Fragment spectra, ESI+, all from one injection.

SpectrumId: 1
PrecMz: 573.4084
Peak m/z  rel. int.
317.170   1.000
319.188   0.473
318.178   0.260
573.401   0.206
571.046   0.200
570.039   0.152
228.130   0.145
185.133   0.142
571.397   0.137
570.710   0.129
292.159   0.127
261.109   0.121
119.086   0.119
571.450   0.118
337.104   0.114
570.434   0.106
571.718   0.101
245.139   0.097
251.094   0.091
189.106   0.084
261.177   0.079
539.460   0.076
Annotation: Tentative composition C33H58NaO6+. This scan alone may not settle the call. RT 612 s.
Peak formulas, by exact mass: 119.086 C9H11+; 245.139 C12H21O5+; 261.109 C13H18NaO4+; 317.170 C17H26NaO4+; 318.178 C17H27NaO4+•; 319.188 C17H28NaO4+

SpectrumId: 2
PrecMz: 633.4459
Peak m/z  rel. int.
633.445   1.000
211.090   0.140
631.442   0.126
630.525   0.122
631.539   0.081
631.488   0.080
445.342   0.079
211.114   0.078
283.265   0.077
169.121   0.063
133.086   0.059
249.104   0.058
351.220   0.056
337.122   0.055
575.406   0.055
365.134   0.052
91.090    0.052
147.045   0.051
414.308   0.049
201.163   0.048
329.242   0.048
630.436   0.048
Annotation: Tentative composition C39H62NaO5+. This ion alone may not settle the call. RT 616 s.

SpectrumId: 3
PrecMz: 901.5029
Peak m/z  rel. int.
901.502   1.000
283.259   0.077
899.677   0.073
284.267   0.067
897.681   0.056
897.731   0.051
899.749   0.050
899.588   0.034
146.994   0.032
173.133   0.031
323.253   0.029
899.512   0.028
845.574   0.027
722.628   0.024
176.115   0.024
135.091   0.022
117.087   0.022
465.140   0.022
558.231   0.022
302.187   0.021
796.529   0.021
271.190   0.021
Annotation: Low-mass fragments fit 173.133 C13H17+, 135.091 C8H11N2+. RT 612 s.

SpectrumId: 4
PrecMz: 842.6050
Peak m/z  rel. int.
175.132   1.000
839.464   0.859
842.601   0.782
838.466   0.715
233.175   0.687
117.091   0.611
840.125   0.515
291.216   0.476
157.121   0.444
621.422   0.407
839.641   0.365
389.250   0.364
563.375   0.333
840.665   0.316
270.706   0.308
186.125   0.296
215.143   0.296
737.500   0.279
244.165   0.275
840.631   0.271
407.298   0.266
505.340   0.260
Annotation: Low-mass fragments fit 117.091 C6H13O2+. RT 607 s.

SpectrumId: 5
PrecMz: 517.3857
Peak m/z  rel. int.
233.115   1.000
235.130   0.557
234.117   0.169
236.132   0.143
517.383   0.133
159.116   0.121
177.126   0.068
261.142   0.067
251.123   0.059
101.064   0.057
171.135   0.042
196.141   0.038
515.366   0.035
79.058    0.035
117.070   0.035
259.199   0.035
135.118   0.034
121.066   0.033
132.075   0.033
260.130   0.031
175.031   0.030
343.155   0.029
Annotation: Tentative composition C30H54NaO5+. RT 620 s.
Peak formulas, by exact mass: 159.116 C12H15+; 233.115 C12H18NaO3+; 235.130 C12H20NaO3+; 517.383 C30H54NaO5+ precursor

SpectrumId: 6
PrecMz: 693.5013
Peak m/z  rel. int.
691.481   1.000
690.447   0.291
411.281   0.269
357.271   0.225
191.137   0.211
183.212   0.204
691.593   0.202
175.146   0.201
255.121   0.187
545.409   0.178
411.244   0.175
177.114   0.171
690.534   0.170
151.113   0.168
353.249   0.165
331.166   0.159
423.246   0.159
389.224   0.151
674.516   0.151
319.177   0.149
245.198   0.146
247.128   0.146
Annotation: Unassigned. RT 613 s.

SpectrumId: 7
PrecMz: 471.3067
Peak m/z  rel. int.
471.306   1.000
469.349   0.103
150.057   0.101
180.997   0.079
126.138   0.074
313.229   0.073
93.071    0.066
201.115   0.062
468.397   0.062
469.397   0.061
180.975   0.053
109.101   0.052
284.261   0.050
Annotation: Composition C27H44NaO5+; not identified further. This ion alone may not settle the call. RT 607 s.

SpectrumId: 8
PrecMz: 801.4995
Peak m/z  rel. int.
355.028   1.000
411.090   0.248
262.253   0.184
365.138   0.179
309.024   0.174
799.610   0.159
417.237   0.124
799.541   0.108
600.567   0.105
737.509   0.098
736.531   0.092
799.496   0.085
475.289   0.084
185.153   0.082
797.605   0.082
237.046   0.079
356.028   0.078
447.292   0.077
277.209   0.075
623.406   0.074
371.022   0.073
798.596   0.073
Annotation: Tentative composition C42H73O14+. This scan alone may not settle the call. RT 609 s.
Peak formulas, by exact mass: 185.153 C11H21O2+; 309.024 C13H9O9+; 355.028 C14H11O11+; 365.138 C22H21O5+; 371.022 C14H11O12+; 411.090 C18H19O11+; 447.292 C23H43O8+; 475.289 C24H43O9+

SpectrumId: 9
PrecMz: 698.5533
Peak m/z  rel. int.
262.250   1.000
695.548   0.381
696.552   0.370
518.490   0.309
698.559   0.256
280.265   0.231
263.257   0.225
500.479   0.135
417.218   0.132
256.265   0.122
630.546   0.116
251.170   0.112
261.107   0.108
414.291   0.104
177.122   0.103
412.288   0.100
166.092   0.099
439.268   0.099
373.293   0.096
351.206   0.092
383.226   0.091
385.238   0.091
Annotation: Tentative composition C40H76NO8+. RT 621 s.

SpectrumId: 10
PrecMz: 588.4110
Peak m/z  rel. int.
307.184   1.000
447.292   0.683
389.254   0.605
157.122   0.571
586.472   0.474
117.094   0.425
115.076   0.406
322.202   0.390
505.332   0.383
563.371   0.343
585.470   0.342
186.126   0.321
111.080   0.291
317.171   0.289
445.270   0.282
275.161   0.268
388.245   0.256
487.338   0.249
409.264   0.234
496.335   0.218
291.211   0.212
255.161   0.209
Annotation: Low-mass fragments fit 115.076 C6H11O2+, 111.080 C7H11O+. RT 629 s.

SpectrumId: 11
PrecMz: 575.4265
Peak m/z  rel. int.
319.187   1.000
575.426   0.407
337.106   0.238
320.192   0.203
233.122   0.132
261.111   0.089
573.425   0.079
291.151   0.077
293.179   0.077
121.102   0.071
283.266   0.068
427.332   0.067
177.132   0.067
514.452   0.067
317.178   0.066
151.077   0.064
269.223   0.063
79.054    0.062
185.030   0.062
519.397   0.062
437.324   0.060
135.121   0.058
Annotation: Tentative composition C35H59O6+. This scan alone may not settle the call. RT 621 s.

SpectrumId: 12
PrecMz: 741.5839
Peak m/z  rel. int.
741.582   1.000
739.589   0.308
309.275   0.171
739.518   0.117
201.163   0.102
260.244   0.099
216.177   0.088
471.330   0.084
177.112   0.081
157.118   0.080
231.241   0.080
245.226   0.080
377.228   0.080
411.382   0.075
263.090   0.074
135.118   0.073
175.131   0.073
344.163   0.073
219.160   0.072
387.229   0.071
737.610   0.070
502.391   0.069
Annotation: Tentative composition C40H83N2NaO6P+. This ion alone may not settle the call. RT 625 s.

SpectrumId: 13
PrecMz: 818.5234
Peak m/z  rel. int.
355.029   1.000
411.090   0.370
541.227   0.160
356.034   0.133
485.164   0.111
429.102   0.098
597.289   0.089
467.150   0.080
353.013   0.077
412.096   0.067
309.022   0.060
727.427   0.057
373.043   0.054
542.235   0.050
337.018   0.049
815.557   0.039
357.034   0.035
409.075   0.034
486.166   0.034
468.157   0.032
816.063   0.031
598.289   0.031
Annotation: Tentative composition C42H76NO14+. This ion alone may not settle the call. RT 607 s.
Peak formulas, by exact mass: 309.022 C13H9O9+; 337.018 C14H9O10+; 353.013 C14H9O11+; 355.029 C14H11O11+; 411.090 C18H19O11+; 429.102 C18H21O12+

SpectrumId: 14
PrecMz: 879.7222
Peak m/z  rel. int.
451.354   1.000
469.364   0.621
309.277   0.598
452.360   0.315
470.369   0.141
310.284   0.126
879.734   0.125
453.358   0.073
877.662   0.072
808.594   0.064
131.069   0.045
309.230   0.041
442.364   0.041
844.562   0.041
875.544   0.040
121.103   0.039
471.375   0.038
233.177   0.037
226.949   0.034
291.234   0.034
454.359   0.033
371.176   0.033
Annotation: Tentative composition C58H96NaO4+. This scan alone may not settle the call. RT 606 s.
Peak formulas, by exact mass: 131.069 C6H11O3+

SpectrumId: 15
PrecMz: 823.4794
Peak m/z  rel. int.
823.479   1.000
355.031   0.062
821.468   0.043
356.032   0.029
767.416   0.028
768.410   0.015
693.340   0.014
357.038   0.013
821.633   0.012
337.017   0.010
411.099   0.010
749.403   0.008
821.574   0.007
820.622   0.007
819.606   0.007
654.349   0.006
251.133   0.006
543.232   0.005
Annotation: Tentative composition C42H72NaO14+. This scan alone may not settle the call. RT 608 s.

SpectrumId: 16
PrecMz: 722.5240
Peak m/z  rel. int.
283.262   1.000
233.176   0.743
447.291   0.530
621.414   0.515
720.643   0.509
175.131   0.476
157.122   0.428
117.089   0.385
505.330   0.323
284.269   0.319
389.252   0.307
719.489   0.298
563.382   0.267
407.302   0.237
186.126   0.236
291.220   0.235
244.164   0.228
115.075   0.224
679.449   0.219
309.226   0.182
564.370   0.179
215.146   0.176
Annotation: Low-mass fragments fit 157.122 C9H17O2+. RT 610 s.

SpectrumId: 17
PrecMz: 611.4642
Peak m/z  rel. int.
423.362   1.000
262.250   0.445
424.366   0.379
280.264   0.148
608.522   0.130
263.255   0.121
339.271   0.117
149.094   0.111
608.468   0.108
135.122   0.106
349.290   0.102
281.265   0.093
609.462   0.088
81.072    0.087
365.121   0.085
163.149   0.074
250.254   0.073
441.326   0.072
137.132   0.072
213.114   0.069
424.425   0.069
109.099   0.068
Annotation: Tentative composition C39H63O5+. This scan alone may not settle the call. Some main peaks are unassigned, so the spectrum may be mixed. RT 617 s.

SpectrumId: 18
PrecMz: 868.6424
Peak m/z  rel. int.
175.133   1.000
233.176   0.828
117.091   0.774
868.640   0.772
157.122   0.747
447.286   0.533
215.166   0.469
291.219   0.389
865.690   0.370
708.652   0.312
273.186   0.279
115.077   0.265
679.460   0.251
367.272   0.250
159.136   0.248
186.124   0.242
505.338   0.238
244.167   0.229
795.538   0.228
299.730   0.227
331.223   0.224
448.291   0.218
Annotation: Low-mass fragments fit 157.122 C9H17O2+, 117.091 C6H13O2+. RT 622 s.

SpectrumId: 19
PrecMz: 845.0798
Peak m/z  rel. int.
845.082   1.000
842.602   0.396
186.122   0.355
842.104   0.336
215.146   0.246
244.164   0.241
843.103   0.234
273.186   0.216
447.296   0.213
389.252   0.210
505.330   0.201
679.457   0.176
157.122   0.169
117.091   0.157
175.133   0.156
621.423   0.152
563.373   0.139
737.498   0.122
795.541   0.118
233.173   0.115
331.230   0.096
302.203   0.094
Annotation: Low-mass fragments fit 117.091 C6H13O2+. RT 610 s.

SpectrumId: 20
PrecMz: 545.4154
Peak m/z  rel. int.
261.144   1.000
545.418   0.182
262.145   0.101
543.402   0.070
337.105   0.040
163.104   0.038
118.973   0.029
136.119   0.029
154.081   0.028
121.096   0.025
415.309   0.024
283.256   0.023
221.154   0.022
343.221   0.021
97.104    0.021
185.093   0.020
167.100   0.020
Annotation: Tentative composition C32H58NaO5+. This scan alone may not settle the call. RT 627 s.

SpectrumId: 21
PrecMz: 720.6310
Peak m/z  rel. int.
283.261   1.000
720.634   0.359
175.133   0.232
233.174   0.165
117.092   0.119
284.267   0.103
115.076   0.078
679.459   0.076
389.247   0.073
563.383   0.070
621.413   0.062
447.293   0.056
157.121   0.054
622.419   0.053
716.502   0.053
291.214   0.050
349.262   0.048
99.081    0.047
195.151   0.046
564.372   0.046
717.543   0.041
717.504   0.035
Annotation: Ranked ion formulas (unconfirmed): C41H86NO8+ (43% of fragment height). If C41H86NO8+: fragment formulas: 283.261 C18H35O2+, 233.174 C12H25O4+, 175.133 C9H19O3+, 115.076 C6H11O2+, 99.081 C6H11O+. RT 628 s.

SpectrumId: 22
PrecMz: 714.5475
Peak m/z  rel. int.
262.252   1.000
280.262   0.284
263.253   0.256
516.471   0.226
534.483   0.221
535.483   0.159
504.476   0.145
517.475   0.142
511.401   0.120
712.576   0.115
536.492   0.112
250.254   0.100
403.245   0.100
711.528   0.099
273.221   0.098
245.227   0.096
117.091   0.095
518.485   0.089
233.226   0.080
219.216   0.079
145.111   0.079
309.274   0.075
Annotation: Probably HexCer 34:2;O3, C40H75NO9, as [M+H]+. RT 601 s.
Peak formulas, by exact mass: 117.091 C6H13O2+; 233.226 C17H29+; 262.252 C18H32N+; 273.221 C19H29O+; 280.262 C18H34NO+; 504.476 C33H62NO2+; 517.475 C38H61+ (C2H15NO9 lost); 535.483 C38H63O+ (C2H13NO8 lost); 536.492 C38H64O+•

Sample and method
Species: Homo sapiens
Mass spectrometer: maXis
Study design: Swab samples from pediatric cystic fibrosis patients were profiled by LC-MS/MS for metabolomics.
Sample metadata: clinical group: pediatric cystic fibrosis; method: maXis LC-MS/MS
Title: Pediatric CF samples
Accession: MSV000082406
